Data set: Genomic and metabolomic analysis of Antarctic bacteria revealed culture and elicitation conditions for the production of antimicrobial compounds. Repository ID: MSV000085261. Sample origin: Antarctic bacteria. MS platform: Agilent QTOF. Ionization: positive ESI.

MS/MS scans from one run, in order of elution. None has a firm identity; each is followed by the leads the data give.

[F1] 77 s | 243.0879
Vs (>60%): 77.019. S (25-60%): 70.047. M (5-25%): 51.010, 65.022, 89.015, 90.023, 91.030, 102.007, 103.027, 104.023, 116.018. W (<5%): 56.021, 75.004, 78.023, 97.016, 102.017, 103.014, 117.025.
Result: Composition C12H11N4O2+; not identified further. This scan alone may not settle the call. Some main peaks are unassigned, so the spectrum may be mixed.

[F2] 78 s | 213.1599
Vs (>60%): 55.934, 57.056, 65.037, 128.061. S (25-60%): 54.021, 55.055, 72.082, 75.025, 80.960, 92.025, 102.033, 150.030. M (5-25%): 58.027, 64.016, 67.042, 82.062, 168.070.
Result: Composition C11H21N2O2+; not identified further. This scan alone may not settle the call. Some main peaks are unassigned, so the spectrum may be mixed.

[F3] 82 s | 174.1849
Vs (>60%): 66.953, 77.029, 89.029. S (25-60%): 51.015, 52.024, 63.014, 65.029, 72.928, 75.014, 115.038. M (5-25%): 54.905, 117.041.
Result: Tentative composition C10H24NO+. Some main peaks are unassigned, so the spectrum may be mixed.

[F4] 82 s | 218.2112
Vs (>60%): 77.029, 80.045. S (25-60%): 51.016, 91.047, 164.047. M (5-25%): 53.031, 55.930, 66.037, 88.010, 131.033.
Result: Tentative composition C12H28NO2+. This scan alone may not settle the call. Some main peaks are unassigned, so the spectrum may be mixed.

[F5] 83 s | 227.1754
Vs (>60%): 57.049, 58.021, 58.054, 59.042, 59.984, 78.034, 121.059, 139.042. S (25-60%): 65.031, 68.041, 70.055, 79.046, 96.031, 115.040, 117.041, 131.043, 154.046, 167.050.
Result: Tentative composition C12H23N2O2+. This scan alone may not settle the call. Some main peaks are unassigned, so the spectrum may be mixed.

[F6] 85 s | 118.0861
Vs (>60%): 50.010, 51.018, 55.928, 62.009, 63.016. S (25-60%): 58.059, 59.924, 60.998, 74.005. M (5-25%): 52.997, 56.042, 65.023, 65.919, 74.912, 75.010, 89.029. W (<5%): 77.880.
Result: Composition C5H12NO2+; not identified further. This scan alone may not settle the call. Some main peaks are unassigned, so the spectrum may be mixed.

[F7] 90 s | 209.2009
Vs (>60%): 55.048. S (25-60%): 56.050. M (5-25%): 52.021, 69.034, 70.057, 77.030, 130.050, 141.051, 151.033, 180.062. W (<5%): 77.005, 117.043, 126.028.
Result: Tentative composition C13H25N2+. This scan alone may not settle the call. Some main peaks are unassigned, so the spectrum may be mixed.

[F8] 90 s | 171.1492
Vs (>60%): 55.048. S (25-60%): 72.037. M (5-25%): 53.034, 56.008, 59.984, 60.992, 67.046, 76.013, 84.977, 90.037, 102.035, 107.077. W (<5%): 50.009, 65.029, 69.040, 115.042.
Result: Composition C9H19N2O+; not identified further. This scan alone may not settle the call. Some main peaks are unassigned, so the spectrum may be mixed.
